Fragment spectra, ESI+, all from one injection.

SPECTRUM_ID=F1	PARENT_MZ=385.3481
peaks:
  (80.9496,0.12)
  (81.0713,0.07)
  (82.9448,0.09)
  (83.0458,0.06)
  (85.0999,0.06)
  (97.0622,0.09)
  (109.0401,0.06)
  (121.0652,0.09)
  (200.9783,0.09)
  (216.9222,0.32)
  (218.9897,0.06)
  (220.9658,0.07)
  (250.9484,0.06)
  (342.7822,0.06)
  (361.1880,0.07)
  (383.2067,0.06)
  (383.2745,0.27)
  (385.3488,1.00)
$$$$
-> Composition C27H45O+; not identified further. A better scan would help confirm this. Retention time: 9.3 min.

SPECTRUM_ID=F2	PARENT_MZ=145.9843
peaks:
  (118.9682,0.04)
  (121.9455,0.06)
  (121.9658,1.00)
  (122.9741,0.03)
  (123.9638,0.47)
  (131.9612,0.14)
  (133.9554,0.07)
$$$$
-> Reads as inorganic or metal-containing ion. Retention time: 9.3 min.

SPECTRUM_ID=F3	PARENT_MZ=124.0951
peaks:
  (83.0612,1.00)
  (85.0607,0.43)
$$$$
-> C7H11N2+; most likely C7H10N2 as [M+H]+. No structure assigned. What was isolated is the M+1 isotope of that ion. Retention time: 10.0 min.

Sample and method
Organism: Homo sapiens
MS platform: impact
Study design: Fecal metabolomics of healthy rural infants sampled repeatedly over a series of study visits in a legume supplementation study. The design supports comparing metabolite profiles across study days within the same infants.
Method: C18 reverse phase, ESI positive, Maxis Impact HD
Time: day 2
Extract: ethanol-water (9:1)
Clinical group: healthy
Material: feces
Dataset: Malawi Legume Study
Tags: Stool, metabolomics
